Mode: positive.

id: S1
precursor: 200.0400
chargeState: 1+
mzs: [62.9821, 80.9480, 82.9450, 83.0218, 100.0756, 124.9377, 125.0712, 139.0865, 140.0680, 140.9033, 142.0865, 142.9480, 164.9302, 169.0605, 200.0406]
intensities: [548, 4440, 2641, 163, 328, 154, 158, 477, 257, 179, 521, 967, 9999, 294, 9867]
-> Likely inorganic or metal-containing ion. Elutes at 0.3 min.

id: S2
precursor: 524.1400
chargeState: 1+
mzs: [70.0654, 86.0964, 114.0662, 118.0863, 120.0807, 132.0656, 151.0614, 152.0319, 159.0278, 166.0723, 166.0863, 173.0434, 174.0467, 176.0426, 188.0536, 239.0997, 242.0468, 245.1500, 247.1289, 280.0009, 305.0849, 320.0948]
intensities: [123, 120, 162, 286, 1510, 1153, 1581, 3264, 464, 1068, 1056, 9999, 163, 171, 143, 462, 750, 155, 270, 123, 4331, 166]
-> Small ions: 166.0723 C6H8N5O+, 151.0614 C6H7N4O+, 132.0656 C5H10NO3+, 120.0807 C8H10N+. Possible markers: 120.0807 (phenylalanine immonium). No confident formula. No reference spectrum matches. Elutes at 0.5 min.

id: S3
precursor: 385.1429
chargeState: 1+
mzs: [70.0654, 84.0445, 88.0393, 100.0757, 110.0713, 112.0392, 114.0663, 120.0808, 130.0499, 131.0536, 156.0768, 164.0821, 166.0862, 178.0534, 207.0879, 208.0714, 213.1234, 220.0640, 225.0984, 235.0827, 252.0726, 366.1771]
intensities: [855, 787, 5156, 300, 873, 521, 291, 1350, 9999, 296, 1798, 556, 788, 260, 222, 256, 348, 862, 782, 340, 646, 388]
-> Ion formula probably C17H25N2O6S+. Elutes at 0.5 min.
Peak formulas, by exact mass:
220.0640 C8H14NO4S+ (loss of C9H11NO2)
166.0862 C9H12NO2+
130.0499 C5H8NO3+
120.0808 C8H10N+
112.0392 C5H6NO2+
88.0393 C3H6NO2+
84.0445 C4H6NO+
70.0654 C4H8N+
Structure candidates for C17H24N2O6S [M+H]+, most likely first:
0.10 CC(=O)NC(CSCC(O)CO)C(=O)NC(Cc1ccccc1)C(=O)O (in silico)
0.90 something else

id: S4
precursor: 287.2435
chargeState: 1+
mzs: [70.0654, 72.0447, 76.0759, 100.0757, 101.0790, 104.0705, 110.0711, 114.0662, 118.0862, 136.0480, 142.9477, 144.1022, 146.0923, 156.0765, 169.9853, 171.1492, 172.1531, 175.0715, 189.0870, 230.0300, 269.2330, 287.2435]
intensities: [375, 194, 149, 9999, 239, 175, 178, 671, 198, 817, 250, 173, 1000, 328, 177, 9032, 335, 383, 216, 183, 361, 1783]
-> [M+H]+ of C14H30N4O2, probably N1,N12-Diacetylspermine, CC(=O)NCCCNCCCCNCCCNC(C)=O. Class: Carboximidic acids and derivatives. Elutes at 0.3 min.
Peak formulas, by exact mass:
287.2435 C14H31N4O2+ (precursor)
171.1492 C9H19N2O+ (*CCCCNCCCNC(C)=O)
146.0923 C5H12N3O2+ (loss of C9H19N)
114.0662 C4H8N3O+ (loss of C10H23NO)
100.0757 C5H10NO+ (*CCCNC(C)=O)
Structure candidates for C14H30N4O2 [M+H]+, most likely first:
0.71 N1,N12-Diacetylspermine, CC(=O)NCCCNCCCCNCCCNC(C)=O
0.29 something else

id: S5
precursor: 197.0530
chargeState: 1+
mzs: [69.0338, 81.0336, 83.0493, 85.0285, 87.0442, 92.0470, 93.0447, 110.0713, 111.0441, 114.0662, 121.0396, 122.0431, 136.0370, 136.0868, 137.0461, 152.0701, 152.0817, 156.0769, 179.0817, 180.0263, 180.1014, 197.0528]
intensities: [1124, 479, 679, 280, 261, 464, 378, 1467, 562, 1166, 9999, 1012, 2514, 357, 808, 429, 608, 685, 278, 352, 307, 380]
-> Ion formula probably C6H10N2NaO4+. This ion alone may not settle the call. Elutes at 0.4 min.
Peak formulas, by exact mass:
197.0528 C6H10N2NaO4+ (precursor)
136.0370 C5H7NNaO2+ (loss of CH3NO2)
121.0396 C6H5N2O+ (loss of H5NaO3)
111.0441 C6H7O2+ (loss of H3N2NaO2)
92.0470 C4H7NNa+ (loss of C2H3NO4)
83.0493 C5H7O+ (loss of CH3N2NaO3)
81.0336 C5H5O+ (loss of CH5N2NaO3)
69.0338 C4H5O+ (loss of C2H5N2NaO3)

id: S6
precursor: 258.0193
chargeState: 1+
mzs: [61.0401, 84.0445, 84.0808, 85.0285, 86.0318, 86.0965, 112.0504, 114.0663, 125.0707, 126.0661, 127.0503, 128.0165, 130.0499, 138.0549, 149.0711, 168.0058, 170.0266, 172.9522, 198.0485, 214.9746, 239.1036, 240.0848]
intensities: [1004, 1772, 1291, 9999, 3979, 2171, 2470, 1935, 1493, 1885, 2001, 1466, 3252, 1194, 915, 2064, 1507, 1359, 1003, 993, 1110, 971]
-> Ion C8H13KNO4S+, likely [M+K]+ of C8H13NO4S; structure open. This ion alone may not settle the call. Elutes at 0.5 min.
Peak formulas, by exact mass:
170.0266 C7H8NO2S+ (loss of CH5KO2)
168.0058 C5H7KNO3+ (loss of C3H6OS)
138.0549 C7H8NO2+ (loss of CH5KO2S)
130.0499 C5H8NO3+ (loss of C3H5KOS)
128.0165 C5H6NOS+ (loss of C3H7KO3)
86.0965 C5H12N+ (loss of C3HKO4S)
85.0285 C4H5O2+ (loss of C4H8KNO2S)
84.0808 C5H10N+ (loss of C3H3KO4S)
84.0445 C4H6NO+ (loss of C4H7KO3S)

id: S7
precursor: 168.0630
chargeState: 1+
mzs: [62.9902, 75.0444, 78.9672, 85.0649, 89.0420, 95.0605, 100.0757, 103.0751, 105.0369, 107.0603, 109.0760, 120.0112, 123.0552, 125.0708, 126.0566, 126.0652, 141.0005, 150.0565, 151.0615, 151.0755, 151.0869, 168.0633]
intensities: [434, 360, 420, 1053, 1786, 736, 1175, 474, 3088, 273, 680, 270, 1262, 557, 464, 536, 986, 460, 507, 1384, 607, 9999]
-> Composition C6H11NNaO3+; not identified further. This ion alone may not settle the call. Elutes at 0.4 min.

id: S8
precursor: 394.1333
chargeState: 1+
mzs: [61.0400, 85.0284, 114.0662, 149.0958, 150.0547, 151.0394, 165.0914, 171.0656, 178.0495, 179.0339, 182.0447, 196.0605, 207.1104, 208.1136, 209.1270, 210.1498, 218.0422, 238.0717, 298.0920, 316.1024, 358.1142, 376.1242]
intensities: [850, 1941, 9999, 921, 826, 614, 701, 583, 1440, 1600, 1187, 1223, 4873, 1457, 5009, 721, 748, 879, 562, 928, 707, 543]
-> Small ions: 165.0914 C10H13O2+, 114.0662 C4H8N3O+, 85.0284 C4H5O2+. No confident formula. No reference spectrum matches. Elutes at 0.7 min.

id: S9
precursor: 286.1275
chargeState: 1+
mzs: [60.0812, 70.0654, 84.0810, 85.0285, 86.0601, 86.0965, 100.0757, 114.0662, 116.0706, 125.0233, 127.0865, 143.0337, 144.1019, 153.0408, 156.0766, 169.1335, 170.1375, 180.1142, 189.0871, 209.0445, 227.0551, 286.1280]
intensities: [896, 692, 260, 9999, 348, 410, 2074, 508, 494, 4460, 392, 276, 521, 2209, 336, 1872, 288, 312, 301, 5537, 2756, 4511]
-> Ion C13H20NO6+, likely [M+H]+ of C13H19NO6; structure open. Elutes at 0.4 min.
Peak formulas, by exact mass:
286.1280 C13H20NO6+ (precursor)
227.0551 C10H11O6+ (loss of C3H9N)
209.0445 C10H9O5+ (loss of C3H11NO)
144.1019 C7H14NO2+ (loss of C6H6O4)
125.0233 C6H5O3+ (loss of C7H15NO3)
116.0706 C5H10NO2+ (loss of C8H10O4)
100.0757 C5H10NO+ (loss of C8H10O5)
86.0965 C5H12N+
85.0285 C4H5O2+
70.0654 C4H8N+
60.0812 C3H10N+
Structure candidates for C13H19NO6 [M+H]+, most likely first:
0.51 5-hydroxymethyl-2-furoylcarnitine, C[N+](C)(C)CC(CC(=O)[O-])OC(=O)c1ccc(CO)o1
0.06 C=C(C(=C)C(=O)OC(CC(=O)[O-])C[N+](C)(C)C)C(=O)O
0.43 something else

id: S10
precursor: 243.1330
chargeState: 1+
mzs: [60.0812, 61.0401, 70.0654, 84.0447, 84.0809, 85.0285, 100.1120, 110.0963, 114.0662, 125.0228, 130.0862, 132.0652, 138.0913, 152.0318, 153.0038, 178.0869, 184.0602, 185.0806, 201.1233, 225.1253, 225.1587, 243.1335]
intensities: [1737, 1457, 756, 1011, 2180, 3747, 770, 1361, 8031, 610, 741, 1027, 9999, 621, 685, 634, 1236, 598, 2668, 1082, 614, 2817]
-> Ion C11H19N2O4+, likely [M+H]+ of C11H18N2O4; structure open. Class: Carboxylic acids and derivatives. Elutes at 0.7 min.
Peak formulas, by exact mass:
243.1335 C11H19N2O4+ (precursor)
201.1233 C9H17N2O3+ (loss of C2H2O)
185.0806 C9H13O4+ (loss of C2H6N2)
184.0602 C8H10NO4+ (loss of C3H9N)
178.0869 C10H12NO2+ (loss of CH7NO2)
138.0913 C8H12NO+ (loss of C3H7NO3)
132.0652 C5H10NO3+ (loss of C6H9NO)
130.0862 C6H12NO2+ (loss of C5H7NO2)
125.0228 C6H5O3+ (loss of C5H14N2O)
110.0963 C7H12N+ (loss of C4H7NO4)
100.1120 C6H14N+ (loss of C5H5NO4)
85.0285 C4H5O2+ (loss of C7H14N2O2)
84.0809 C5H10N+ (loss of C6H9NO4)
84.0447 C4H6NO+ (loss of C7H13NO3)
70.0654 C4H8N+ (loss of C7H11NO4)
60.0812 C3H10N+ (loss of C8H9NO4)
Structure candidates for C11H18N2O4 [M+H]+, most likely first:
0.43 Naepl, CC(=O)NC(CCCCNC=CC=O)C(=O)O
0.57 something else

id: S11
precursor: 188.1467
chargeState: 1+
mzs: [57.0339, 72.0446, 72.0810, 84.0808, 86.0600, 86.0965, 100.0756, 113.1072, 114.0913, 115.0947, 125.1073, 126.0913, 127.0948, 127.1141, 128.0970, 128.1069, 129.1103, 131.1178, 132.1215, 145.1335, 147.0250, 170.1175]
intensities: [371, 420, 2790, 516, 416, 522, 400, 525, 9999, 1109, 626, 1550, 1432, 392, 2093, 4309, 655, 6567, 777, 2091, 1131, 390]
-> Small ions: 86.0965 C5H12N+, 84.0808 C5H10N+, 72.0810 C4H10N+. No confident formula. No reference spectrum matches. Elutes at 0.6 min.

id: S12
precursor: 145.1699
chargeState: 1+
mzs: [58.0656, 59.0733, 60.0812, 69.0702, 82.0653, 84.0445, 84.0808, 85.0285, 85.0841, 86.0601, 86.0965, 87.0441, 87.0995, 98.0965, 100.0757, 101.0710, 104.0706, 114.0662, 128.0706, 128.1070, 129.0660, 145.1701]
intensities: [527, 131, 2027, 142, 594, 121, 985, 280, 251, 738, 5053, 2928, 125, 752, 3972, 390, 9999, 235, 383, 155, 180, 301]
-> Ion C8H21N2+, likely [M+H]+ of C8H20N2; structure open. Elutes at 0.3 min.

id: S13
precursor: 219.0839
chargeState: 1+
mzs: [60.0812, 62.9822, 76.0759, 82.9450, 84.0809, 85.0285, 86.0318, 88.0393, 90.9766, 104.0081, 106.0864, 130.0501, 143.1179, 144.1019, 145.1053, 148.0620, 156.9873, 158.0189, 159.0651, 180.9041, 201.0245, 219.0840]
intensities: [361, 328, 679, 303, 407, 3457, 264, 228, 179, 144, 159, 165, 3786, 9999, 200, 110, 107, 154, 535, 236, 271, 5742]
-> Small ions: 76.0759 C3H10NO+. No confident formula. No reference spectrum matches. Elutes at 0.3 min.

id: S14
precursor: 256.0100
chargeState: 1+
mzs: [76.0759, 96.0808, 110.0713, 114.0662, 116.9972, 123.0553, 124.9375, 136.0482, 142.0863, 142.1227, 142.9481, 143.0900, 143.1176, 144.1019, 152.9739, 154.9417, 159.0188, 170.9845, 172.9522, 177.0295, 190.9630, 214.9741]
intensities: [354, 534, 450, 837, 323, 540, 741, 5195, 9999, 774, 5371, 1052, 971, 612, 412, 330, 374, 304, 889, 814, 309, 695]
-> Small ions: 123.0553 C6H7N2O+. No confident formula. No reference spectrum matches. Elutes at 0.3 min.

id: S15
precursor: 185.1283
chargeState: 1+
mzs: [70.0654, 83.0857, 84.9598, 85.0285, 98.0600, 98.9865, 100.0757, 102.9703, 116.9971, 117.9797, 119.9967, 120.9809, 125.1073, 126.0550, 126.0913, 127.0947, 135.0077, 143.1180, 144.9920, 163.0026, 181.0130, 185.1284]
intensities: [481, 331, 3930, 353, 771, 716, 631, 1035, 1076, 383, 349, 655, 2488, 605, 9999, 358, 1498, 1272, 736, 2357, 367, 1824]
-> Ion C9H17N2O2+, likely [M+H]+ of C9H16N2O2; structure open. Elutes at 0.1 min.
Peak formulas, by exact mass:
185.1284 C9H17N2O2+ (precursor)
143.1180 C7H15N2O+ (loss of C2H2O)
126.0913 C7H12NO+ (loss of C2H5NO)
126.0550 C6H8NO2+ (loss of C3H9N)
125.1073 C7H13N2+ (loss of C2H4O2)
100.0757 C5H10NO+ (loss of C4H7NO)
98.0600 C5H8NO+ (loss of C4H9NO)
70.0654 C4H8N+ (loss of C5H9NO2)
Structure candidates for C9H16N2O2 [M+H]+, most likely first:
0.46 N-[3-(2-oxopyrrolidin-1-yl)propyl]acetamide, CC(=O)NCCCN1CCCC1=O
0.54 something else

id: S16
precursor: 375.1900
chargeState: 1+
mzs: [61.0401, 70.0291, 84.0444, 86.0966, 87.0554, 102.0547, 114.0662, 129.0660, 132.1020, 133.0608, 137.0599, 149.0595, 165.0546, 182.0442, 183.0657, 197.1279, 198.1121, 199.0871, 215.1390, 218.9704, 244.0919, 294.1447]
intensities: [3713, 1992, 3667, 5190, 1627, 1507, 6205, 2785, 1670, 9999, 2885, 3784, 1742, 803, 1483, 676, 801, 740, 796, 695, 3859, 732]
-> Small ions: 132.1020 C6H14NO2+, 129.0660 C5H9N2O2+, 114.0662 C4H8N3O+, 102.0547 C4H8NO2+, 87.0554 C3H7N2O+, 86.0966 C5H12N+, 84.0444 C4H6NO+, 70.0291 C3H4NO+. Possible markers: 86.0966 (leucine or isoleucine immonium), 84.0444 (glutamate or glutamine fragment). No confident formula. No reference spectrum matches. Elutes at 0.7 min.

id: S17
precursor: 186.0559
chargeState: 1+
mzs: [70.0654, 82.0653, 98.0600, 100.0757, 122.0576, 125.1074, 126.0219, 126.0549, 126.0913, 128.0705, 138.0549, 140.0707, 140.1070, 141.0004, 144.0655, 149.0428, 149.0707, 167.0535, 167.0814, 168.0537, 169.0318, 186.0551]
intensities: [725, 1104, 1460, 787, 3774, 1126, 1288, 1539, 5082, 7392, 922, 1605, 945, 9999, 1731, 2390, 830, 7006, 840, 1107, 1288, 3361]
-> Composition C6H13NNaO2S+; not identified further. This ion alone may not settle the call. Some main peaks are unassigned, so the spectrum may be mixed. Elutes at 0.4 min.

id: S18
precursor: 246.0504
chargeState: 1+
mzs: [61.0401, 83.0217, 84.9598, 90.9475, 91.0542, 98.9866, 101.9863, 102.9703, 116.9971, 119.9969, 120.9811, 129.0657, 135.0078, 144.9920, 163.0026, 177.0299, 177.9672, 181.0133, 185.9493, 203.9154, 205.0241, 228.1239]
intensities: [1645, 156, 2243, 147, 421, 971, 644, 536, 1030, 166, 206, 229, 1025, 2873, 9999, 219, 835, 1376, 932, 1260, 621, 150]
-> Ranked ion formulas (unconfirmed): C11H8N3O4+ (score 0.09, explains 37%). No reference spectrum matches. Elutes at 0.2 min.

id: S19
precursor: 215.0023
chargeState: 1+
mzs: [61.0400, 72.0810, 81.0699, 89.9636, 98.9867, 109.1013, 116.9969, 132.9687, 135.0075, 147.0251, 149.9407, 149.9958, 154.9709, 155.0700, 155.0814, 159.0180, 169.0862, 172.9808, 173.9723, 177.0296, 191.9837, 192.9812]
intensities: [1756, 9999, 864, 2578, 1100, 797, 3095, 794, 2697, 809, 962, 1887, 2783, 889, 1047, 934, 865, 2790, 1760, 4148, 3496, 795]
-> No confident formula. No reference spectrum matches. Elutes at 0.2 min.

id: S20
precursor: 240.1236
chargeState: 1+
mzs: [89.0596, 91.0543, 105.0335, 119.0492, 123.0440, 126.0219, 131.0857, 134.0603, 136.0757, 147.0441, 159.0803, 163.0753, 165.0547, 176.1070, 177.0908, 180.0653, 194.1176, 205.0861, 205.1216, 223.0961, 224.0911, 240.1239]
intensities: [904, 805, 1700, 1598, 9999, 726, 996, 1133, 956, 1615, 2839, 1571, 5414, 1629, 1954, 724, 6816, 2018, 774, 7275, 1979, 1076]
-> Ion C12H18NO4+, likely [M+H]+ of C12H17NO4; structure open. Class: Carboxylic acids and derivatives. Elutes at 0.7 min.
Peak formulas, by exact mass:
240.1239 C12H18NO4+ (precursor)
224.0911 C11H14NO4+ (loss of CH4)
223.0961 C12H15O4+ (loss of NH3)
205.0861 C12H13O3+ (loss of H2O + NH3)
194.1176 C11H16NO2+ (loss of CH2O2)
180.0653 C9H10NO3+ (loss of C3H8O)
177.0908 C11H13O2+ (loss of CH5NO2)
176.1070 C11H14NO+ (loss of CH2O2 + H2O)
165.0547 C9H9O3+ (loss of C3H9NO)
163.0753 C10H11O2+ (loss of C2H7NO2)
159.0803 C11H11O+ (loss of CH7NO3)
147.0441 C9H7O2+ (loss of C3H11NO2)
136.0757 C8H10NO+ (loss of C4H8O3)
134.0603 C8H8NO+ (loss of C4H10O3)
131.0857 C10H11+ (loss of C2H7NO4)
123.0440 C7H7O2+ (loss of C5H11NO2)
119.0492 C8H7O+ (loss of C4H11NO3)
105.0335 C7H5O+ (loss of C5H13NO3)
91.0543 C7H7+ (loss of C5H11NO4)
89.0596 C4H9O2+ (loss of C8H9NO2)

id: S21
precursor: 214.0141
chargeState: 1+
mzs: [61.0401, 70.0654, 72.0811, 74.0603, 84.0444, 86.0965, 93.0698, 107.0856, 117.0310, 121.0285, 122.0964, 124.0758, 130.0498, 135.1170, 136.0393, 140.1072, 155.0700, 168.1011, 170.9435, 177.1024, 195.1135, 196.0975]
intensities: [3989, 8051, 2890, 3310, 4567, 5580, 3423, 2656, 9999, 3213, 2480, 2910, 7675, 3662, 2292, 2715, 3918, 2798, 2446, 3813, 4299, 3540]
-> No confident formula. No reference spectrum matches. Elutes at 0.7 min.

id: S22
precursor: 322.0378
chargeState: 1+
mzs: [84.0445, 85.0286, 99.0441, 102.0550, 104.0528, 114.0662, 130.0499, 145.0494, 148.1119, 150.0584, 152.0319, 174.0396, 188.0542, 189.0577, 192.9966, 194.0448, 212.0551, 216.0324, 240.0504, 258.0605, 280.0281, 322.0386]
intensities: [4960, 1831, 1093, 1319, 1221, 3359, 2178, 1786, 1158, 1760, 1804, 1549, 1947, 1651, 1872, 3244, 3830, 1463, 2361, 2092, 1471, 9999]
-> Losses from the precursor: C2H2O to 280.0281, C5H7NO3 to 192.9966. Small ions: 114.0662 C4H8N3O+, 102.0550 C4H8NO2+, 99.0441 C5H7O2+, 85.0286 C4H5O2+, 84.0445 C4H6NO+. Possible markers: 84.0445 (glutamate or glutamine fragment). No confident formula. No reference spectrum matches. Elutes at 0.4 min.

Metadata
Sample origin: Homo sapiens
Mass spectrometer: Q Exactive
Preparation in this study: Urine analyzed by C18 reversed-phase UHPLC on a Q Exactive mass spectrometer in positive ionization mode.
Clinical group: type 1 diabetes
Method: C18 RP-UHPLC positive mode, Q Exactive
Material: urine
Project: SEED Grants - - Urine
Tags: GNPS, Urine, SEED Grants, Metabolomics
